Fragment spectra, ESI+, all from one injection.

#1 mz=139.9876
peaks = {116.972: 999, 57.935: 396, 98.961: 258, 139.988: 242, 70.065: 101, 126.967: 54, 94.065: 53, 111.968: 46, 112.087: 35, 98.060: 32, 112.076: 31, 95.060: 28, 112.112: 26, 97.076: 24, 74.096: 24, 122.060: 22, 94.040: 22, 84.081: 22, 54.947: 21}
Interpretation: Likely inorganic or metal-containing ion. A better scan would help confirm this. RT = 6.0 min

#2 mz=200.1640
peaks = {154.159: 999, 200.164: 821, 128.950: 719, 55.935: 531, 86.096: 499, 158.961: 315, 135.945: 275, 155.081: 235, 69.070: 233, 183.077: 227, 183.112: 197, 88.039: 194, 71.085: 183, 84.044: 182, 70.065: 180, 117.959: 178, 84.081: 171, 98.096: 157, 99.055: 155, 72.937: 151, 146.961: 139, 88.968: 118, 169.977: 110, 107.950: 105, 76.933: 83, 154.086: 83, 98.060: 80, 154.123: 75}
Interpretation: Tentative composition C11H22NO2+. The call may need more than this one scan. RT = 6.0 min

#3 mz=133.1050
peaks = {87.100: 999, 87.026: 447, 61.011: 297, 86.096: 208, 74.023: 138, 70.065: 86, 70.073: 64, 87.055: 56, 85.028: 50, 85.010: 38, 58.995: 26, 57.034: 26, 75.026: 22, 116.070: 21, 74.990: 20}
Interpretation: Losses from the precursor: CH2O2 to 87.100. Formula: undetermined. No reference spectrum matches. RT = 6.0 min

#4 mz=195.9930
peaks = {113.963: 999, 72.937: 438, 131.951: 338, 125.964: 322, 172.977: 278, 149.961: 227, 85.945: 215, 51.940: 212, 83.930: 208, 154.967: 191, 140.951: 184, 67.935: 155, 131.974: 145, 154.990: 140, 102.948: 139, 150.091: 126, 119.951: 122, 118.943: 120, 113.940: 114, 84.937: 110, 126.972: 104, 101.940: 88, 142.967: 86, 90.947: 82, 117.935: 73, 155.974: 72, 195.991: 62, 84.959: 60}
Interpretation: Likely inorganic or metal-containing ion. RT = 6.1 min

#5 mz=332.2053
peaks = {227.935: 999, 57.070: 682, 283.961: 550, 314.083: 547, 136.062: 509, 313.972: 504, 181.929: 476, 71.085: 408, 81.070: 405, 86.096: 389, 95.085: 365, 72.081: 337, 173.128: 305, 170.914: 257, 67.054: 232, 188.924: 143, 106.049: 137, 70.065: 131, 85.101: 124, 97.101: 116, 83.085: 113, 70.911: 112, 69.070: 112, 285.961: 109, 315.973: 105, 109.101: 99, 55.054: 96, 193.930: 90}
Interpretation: Tentative composition C16H30NO6+. The call may need more than this one scan. RT = 6.1 min

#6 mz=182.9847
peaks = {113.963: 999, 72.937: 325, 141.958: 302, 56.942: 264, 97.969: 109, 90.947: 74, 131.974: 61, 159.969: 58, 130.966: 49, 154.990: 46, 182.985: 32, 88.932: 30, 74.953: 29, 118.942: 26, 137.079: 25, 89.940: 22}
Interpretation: Likely inorganic or metal-containing ion. RT = 6.1 min

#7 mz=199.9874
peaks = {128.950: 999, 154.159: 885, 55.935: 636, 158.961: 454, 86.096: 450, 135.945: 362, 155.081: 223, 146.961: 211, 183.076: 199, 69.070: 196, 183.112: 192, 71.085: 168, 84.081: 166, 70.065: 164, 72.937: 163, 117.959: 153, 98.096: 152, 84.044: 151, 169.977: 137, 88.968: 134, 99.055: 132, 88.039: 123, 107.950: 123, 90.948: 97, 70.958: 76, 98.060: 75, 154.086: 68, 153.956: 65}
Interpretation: Likely inorganic or metal-containing ion. RT = 6.1 min

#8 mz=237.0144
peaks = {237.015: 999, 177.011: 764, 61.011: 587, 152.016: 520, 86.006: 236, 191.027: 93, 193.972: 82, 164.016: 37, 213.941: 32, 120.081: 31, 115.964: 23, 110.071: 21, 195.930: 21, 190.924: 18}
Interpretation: [M+H]+ of C10H8N2OS2; best candidate, uncertain: 2-(4,5-dihydro-1,3-thiazol-2-yl)-1,3-benzothiazol-6-ol, Oc1ccc2nc(C3=NCCS3)sc2c1. RT = 6.1 min.
Chance of each structure for C10H8N2OS2 [M+H]+: 2-(4,5-dihydro-1,3-thiazol-2-yl)-1,3-benzothiazol-6-ol, Oc1ccc2nc(C3=NCCS3)sc2c1: 53%; something else: 47%
Annotated peaks: 61.011 C2H5S+; 86.006 C3H4NS+; 152.016 C7H6NOS+ (C3H3NS lost); 164.016 C8H6NOS+ (C2H3NS lost); 177.011 C8H5N2OS+ (C2H4S lost); 191.027 C9H7N2OS+ (CH2S lost); 237.015 C10H9N2OS2+ precursor

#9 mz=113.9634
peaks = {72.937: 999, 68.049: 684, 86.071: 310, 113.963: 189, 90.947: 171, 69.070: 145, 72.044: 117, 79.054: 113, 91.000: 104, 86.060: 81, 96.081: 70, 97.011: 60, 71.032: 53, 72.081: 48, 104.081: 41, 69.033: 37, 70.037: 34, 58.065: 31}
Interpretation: Likely iron adduct ion: FeC2H4NO+. RT = 6.1 min

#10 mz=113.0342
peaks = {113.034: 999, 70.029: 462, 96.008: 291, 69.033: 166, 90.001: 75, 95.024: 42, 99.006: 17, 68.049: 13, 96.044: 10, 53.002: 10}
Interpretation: [M+H]+ of C4H4N2O2; a weak lead is Uracil, O=c1cc[nH]c(=O)[nH]1 or something close to it. Likely class: Diazines. RT = 6.1 min.
Chance of each structure for C4H4N2O2 [M+H]+: Uracil, O=c1cc[nH]c(=O)[nH]1: 41%; something else: 59%
Annotated peaks: 70.029 C3H4NO+ (HNCO lost); 95.024 C4H3N2O+ (H2O lost); 96.008 C4H2NO2+ (NH3 lost); 113.034 C4H5N2O2+ precursor

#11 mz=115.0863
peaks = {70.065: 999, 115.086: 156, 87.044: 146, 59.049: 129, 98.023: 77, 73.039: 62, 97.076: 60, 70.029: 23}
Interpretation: Likely formula C5H10N2O ([M+H]+, ion C5H11N2O+). Likely class: Carboxylic acids and derivatives. RT = 6.1 min.
Chance of each structure: 3-aminopiperidin-2-one, NC1CCCNC1=O as [M+H]+: 16%; prolinamide, NC(=O)C1CCCN1 as [M+H]+: 7%; 3-amino-5-methylpyrrolidin-2-one, CC1CC(N)C(=O)N1 as [M+H]+: 7%; Ornithine, NCCCC(N)C(=O)O as [M+H-H2O]+: 6%; something else: 64%
Annotated peaks: 59.049 C3H7O+ (C2H4N2 lost); 70.065 C4H8N+ (CH3NO lost); 73.039 C2H5N2O+ (C3H6 lost); 97.076 C5H9N2+ (H2O lost); 115.086 C5H11N2O+ precursor

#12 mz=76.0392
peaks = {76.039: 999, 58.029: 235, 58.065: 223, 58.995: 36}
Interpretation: Likely formula C2H5NO2 ([M+H]+, ion C2H6NO2+). RT = 6.1 min

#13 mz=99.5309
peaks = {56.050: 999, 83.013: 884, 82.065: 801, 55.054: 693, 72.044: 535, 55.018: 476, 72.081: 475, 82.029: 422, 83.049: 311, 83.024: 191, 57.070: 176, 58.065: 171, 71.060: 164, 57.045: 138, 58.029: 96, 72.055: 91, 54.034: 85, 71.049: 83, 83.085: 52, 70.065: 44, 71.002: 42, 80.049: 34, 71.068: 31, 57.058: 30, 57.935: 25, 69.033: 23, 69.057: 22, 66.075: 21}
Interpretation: Formula: undetermined. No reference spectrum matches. RT = 6.1 min

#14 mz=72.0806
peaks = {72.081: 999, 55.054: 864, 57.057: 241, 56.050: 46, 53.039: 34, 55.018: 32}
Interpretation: The ion is C4H10N+. RT = 6.2 min.
Annotated peaks: 55.054 C4H7+ (NH3 lost); 56.050 C3H6N+ (CH4 lost); 72.081 C4H10N+ precursor

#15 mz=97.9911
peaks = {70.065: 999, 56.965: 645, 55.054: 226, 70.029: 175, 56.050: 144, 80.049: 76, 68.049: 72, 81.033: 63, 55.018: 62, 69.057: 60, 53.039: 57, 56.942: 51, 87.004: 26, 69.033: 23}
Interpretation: Likely inorganic or metal-containing ion. A better scan would help confirm this. RT = 6.2 min

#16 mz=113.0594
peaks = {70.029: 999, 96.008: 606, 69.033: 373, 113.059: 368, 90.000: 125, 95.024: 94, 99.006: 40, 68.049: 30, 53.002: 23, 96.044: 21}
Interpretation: The ion is C6H9O2+. RT = 6.2 min

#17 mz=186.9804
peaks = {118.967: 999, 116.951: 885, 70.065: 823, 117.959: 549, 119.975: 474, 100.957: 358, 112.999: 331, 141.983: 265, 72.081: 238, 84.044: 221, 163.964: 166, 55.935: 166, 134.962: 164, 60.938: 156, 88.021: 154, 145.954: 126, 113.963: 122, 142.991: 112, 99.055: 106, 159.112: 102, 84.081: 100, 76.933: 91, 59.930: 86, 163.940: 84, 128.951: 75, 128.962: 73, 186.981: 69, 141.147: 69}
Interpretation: Likely inorganic or metal-containing ion. RT = 6.2 min

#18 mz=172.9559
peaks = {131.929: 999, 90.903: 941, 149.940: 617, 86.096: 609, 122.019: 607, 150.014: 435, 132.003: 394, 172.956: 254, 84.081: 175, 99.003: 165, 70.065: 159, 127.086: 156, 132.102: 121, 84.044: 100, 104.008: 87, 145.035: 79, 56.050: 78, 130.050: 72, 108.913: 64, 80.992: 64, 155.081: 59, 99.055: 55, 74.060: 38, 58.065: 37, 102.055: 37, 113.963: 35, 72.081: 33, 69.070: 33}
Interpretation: Likely inorganic or metal-containing ion. RT = 6.2 min

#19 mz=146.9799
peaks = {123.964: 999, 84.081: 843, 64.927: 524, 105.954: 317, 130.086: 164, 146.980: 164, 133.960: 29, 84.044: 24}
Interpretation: Likely inorganic or metal-containing ion. RT = 6.2 min

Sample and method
Organism: Mus musculus
Acquired on: Q Exactive
Preparation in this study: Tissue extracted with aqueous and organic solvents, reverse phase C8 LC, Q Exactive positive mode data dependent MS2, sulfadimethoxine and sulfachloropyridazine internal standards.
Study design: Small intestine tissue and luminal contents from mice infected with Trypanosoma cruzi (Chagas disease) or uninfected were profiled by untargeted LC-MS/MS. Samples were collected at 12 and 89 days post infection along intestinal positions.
Distance from anus: 50 cm
Time: 12 days post infection
Setting: duodenum
Material: small intestine tissue
Treatment: uninfected control
Health: healthy
Method: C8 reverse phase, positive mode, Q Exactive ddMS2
Study: Mice GIMap Small-Intestine Positive
Repository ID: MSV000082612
